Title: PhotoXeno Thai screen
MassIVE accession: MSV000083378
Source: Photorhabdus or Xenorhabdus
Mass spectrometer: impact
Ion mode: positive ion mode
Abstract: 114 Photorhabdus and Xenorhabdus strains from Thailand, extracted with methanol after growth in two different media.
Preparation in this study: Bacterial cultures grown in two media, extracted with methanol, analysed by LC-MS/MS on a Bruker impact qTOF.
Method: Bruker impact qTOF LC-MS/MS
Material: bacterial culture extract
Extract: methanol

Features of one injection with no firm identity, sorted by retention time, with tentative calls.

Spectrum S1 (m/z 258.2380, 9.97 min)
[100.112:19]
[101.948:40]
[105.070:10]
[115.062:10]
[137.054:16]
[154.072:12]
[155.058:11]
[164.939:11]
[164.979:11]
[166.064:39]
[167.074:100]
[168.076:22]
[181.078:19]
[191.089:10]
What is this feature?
Best ion formula, uncertain: C15H32NO2+. A better scan would help confirm this. Much of the strong signal is not assigned to this ion.

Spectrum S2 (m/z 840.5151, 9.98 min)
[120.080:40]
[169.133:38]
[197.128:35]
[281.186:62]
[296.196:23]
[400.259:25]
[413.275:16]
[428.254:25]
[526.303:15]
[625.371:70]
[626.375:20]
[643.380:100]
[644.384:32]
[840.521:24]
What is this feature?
[M+H]+ of C44H69N7O9; a weak lead is Xentrivalpeptide G, CCCCCC(=O)NC(C(=O)NC1C(=O)NC(Cc2ccccc2)C(=O)N2CCCC2C(=O)NC(C(C)C)C(=O)NC(C(C)C)C(=O)NC(C(C)C)C(=O)OC1C)C(C)C or something close to it. Class: Peptidomimetics.
Ranked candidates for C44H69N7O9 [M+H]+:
  Xentrivalpeptide G, CCCCCC(=O)NC(C(=O)NC1C(=O)NC(Cc2ccccc2)C(=O)N2CCCC2C(=O)NC(C(C)C)C(=O)NC(C(C)C)C(=O)NC(C(C)C)C(=O)OC1C)C(C)C 0.26
  CC(C)C(NC(=O)CC(C)(C)C)C(=O)NC1C(=O)NC(Cc2ccccc2)C(=O)N2CCCC2C(=O)NC(C(C)C)C(=O)NC(C(C)C)C(=O)NC(C(C)C)C(=O)OC1C 0.11
  not listed 0.63
Peak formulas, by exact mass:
  120.080 = C8H10N+
  169.133 = C9H17N2O+
  197.128 = C10H17N2O2+
  296.196 = C15H26N3O3+
  840.521 = C44H70N7O9+ precursor

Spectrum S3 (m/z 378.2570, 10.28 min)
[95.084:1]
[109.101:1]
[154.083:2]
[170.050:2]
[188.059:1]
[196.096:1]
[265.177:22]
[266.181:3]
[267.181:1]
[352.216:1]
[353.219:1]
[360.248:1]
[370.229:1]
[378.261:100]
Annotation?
C20H37NNaO4+; most likely C20H37NO4 as [M+Na]+. No structure assigned. Another ion of the same compound would help confirm this.
Peak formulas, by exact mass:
  109.101 = C8H13+
  196.096 = C10H14NO3+
  378.261 = C20H37NNaO4+ precursor

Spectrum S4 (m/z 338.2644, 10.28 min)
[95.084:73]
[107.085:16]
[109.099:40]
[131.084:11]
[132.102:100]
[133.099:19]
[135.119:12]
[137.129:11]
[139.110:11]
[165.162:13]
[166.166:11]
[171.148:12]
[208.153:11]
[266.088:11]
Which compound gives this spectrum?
Best ion formula, uncertain: C20H36NO3+.
Peak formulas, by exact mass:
  95.084 = C7H11+
  107.085 = C8H11+
  109.099 = C8H13+
  131.084 = C10H11+
  132.102 = C6H14NO2+
  133.099 = C10H13+
  139.110 = C9H15O+
  165.162 = C12H21+

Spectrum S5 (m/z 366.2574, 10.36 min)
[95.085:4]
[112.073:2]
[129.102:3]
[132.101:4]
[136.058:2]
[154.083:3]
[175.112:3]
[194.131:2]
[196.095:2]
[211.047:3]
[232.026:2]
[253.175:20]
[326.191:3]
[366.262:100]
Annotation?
Ranked ion formulas (unconfirmed): C16H36N3O6+ (60% of fragment height). If right, neutral C16H35N3O6, [M+H]+. Under C16H36N3O6+: fragments: 196.095 C10H14NO3+, 175.112 C12H15O+, 154.083 C3H12N3O4+, 136.058 C4H10NO4+, 132.101 C6H14NO2+, 95.085 C7H11+. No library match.

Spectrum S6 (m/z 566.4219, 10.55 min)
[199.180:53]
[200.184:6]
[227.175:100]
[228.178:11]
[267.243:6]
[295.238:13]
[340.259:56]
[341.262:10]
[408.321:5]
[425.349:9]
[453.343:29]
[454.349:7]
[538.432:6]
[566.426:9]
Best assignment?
[M+H]+ of C30H55N5O5; a weak lead is Viscumamide, CCC(C)C1NC(=O)C(CC(C)C)NC(=O)C(C(C)CC)NC(=O)C(CC(C)C)NC(=O)C(CC(C)C)NC1=O or something close to it.
Ranked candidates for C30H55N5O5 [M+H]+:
  CC(C)CC1NC(=O)C(CC(C)C)NC(=O)C(CC(C)C)NC(=O)C(CC(C)C)NC(=O)C(CC(C)C)NC1=O 0.19
  Viscumamide, CCC(C)C1NC(=O)C(CC(C)C)NC(=O)C(C(C)CC)NC(=O)C(CC(C)C)NC(=O)C(CC(C)C)NC1=O 0.13
  Clavatustide C, CCC(C)C1NC(=O)C(CC(C)C)NC(=O)C(CC(C)C)NC(=O)C(CC(C)C)NC(=O)C(C(C)CC)NC1=O 0.07
  Cyclo-(L-Ile-Leu-Leu-Leu-Leu), CCC(C)C1NC(=O)C(CC(C)C)NC(=O)C(CC(C)C)NC(=O)C(CC(C)C)NC(=O)C(CC(C)C)NC1=O 0.07
  not listed 0.54
Peak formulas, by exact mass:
  199.180 = C11H23N2O+
  227.175 = C12H23N2O2+
  267.243 = C16H31N2O+
  340.259 = C18H34N3O3+
  538.432 = C29H56N5O4+ (CO lost)
  566.426 = C30H56N5O5+ precursor

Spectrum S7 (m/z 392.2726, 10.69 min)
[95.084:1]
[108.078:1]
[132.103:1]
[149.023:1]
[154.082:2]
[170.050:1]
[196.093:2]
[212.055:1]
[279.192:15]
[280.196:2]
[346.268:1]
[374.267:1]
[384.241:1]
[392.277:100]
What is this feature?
C21H39NNaO4+; most likely C21H39NO4 as [M+Na]+. No structure assigned. Another ion of the same compound would help confirm this.
Peak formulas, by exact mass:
  132.103 = C6H14NO2+
  154.082 = C6H13NNaO2+
  196.093 = C8H15NNaO3+
  346.268 = C20H37NNaO2+ (CH2O2 lost)
  374.267 = C21H37NNaO3+ (H2O lost)
  392.277 = C21H39NNaO4+ precursor

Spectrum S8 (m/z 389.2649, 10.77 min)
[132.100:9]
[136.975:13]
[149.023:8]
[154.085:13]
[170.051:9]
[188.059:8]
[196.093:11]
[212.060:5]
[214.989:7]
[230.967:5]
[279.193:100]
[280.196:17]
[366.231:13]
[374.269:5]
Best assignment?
Best ion formula, uncertain: C24H37O4+. Another ion of the same compound would help confirm this.
Peak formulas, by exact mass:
  149.023 = C8H5O3+
  279.193 = C17H27O3+

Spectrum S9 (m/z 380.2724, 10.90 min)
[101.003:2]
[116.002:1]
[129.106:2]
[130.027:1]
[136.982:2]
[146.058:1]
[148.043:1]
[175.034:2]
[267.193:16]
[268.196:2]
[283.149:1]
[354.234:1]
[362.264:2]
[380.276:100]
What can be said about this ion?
C20H39NNaO4+; most likely C20H39NO4 as [M+Na]+. No structure assigned. Another ion of the same compound would help confirm this.
Peak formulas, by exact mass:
  362.264 = C20H37NNaO3+ (H2O lost)
  380.276 = C20H39NNaO4+ precursor

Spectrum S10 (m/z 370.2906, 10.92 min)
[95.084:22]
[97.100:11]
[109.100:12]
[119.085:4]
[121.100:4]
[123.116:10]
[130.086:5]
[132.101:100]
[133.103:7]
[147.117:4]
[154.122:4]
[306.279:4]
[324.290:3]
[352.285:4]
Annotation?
Best ion formula, uncertain: C21H40NO4+. Class: Carboxylic acids and derivatives.
Peak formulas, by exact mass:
  95.084 = C7H11+
  97.100 = C7H13+
  109.100 = C8H13+
  123.116 = C9H15+
  130.086 = C6H12NO2+
  132.101 = C6H14NO2+
  154.122 = C9H16NO+

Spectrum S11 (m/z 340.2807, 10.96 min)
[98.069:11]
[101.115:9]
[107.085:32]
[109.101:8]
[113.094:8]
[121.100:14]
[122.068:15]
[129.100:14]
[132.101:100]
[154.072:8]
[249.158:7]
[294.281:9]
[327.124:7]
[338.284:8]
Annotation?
Best ion formula, uncertain: C20H38NO3+.
Peak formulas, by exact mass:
  107.085 = C8H11+
  109.101 = C8H13+
  113.094 = C7H13O+
  121.100 = C9H13+
  132.101 = C6H14NO2+
  294.281 = C19H36NO+ (CH2O2 lost)

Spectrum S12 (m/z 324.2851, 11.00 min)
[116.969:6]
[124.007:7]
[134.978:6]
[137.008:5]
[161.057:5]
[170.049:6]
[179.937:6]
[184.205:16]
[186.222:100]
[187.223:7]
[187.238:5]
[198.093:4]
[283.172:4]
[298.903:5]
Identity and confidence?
Best ion formula, uncertain: C20H38NO2+. A better scan would help confirm this.
Peak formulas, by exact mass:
  184.205 = C12H26N+
  186.222 = C12H28N+

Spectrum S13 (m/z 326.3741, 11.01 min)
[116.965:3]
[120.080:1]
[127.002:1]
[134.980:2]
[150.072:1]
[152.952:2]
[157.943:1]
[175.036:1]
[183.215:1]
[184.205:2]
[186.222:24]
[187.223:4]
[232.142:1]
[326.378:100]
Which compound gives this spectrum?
[M]+ of C22H48N; a weak lead is Didecyl-dimethylammonium, CCCCCCCCCC[N+](C)(C)CCCCCCCCCC or something close to it.
Ranked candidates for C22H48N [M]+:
  Didecyl-dimethylammonium, CCCCCCCCCC[N+](C)(C)CCCCCCCCCC 0.58
  not listed 0.42
Peak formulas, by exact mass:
  184.205 = C12H26N+
  186.222 = C12H28N+
  326.378 = C22H48N+ precursor

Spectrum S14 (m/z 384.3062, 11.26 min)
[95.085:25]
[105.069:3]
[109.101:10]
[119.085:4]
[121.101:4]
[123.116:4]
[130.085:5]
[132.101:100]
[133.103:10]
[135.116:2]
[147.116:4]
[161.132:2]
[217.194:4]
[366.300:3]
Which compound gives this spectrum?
Best ion formula, uncertain: C22H42NO4+.
Peak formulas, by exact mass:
  95.085 = C7H11+
  109.101 = C8H13+
  119.085 = C9H11+
  123.116 = C9H15+
  130.085 = C6H12NO2+
  132.101 = C6H14NO2+

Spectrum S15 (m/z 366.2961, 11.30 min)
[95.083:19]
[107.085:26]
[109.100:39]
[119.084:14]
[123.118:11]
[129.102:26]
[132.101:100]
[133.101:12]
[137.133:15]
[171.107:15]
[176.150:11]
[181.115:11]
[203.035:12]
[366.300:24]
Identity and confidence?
Best ion formula, uncertain: C22H40NO3+.
Peak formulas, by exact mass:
  95.083 = C7H11+
  107.085 = C8H11+
  109.100 = C8H13+
  119.084 = C9H11+
  123.118 = C9H15+
  132.101 = C6H14NO2+
  133.101 = C10H13+
  137.133 = C10H17+
  366.300 = C22H40NO3+ precursor

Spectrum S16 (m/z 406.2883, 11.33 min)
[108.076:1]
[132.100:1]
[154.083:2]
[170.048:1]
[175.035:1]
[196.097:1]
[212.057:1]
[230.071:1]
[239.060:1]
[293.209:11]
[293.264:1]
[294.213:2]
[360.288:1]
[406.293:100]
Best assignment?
Best ion formula, uncertain: C22H41NNaO4+. Another ion of the same compound would help confirm this.
Peak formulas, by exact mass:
  108.076 = C5H11NNa+
  132.100 = C6H14NO2+
  154.083 = C6H13NNaO2+
  196.097 = C10H14NO3+
  360.288 = C21H39NNaO2+ (CH2O2 lost)
  406.293 = C22H41NNaO4+ precursor

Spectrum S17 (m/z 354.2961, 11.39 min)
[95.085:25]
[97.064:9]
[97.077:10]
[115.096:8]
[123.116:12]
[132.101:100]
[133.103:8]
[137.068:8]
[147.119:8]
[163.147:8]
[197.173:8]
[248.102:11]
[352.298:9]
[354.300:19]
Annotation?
The ion is C21H40NO3+. A better scan would help confirm this.
Peak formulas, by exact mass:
  95.085 = C7H11+
  97.064 = C6H9O+
  123.116 = C9H15+
  132.101 = C6H14NO2+
  163.147 = C12H19+

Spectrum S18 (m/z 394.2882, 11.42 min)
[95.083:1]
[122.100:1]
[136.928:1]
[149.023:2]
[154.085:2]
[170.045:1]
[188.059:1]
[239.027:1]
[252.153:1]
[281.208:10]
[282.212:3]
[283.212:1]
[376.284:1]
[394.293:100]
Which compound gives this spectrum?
C21H41NNaO4+; most likely C21H41NO4 as [M+Na]+. No structure assigned. A better scan would help confirm this.
Ranked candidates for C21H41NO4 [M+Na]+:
  CCCCCCCCCCCCC(O)CC(=O)NC(CC(C)C)C(=O)O (in silico) 0.13
  not listed 0.87
Peak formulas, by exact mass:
  252.153 = C12H23NNaO3+
  376.284 = C21H39NNaO3+ (H2O lost)
  394.293 = C21H41NNaO4+ precursor

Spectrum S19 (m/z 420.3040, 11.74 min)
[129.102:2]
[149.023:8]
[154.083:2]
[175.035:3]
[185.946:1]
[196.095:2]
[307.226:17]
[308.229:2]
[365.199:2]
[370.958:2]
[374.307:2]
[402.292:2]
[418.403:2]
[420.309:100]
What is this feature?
C23H43NNaO4+; most likely C23H43NO4 as [M+Na]+. No structure assigned. Another ion of the same compound would help confirm this.
Peak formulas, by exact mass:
  154.083 = C6H13NNaO2+
  307.226 = C19H31O3+
  402.292 = C23H41NNaO3+ (H2O lost)
  420.309 = C23H43NNaO4+ precursor

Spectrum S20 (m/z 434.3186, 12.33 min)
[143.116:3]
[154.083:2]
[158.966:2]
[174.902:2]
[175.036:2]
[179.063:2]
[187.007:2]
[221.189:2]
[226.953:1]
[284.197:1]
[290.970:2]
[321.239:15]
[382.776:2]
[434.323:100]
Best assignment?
C24H45NNaO4+; most likely C24H45NO4 as [M+Na]+. No structure assigned. Class: Carboxylic acids and derivatives. A better scan would help confirm this.
Peak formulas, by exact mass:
  154.083 = C6H13NNaO2+
  434.323 = C24H45NNaO4+ precursor

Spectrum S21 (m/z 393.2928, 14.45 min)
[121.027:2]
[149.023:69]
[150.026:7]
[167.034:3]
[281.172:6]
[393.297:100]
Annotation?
C22H42NaO4+; most likely C22H42O4 as [M+Na]+. No structure assigned.

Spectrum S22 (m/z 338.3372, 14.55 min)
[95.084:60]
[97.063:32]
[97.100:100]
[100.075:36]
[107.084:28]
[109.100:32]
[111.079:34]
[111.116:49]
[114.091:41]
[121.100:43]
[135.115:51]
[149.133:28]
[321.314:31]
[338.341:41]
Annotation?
Tentatively the lipid FA 22:1 amide (C22H43NO, [M+H]+).
Peak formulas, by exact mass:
  95.084 = C7H11+
  97.063 = C6H9O+
  97.100 = C7H13+
  100.075 = C5H10NO+
  107.084 = C8H11+
  109.100 = C8H13+
  111.079 = C7H11O+
  111.116 = C8H15+
  114.091 = C6H12NO+
  121.100 = C9H13+
  135.115 = C10H15+
  149.133 = C11H17+
  321.314 = C22H41O+ (NH3 lost)
  338.341 = C22H44NO+ precursor
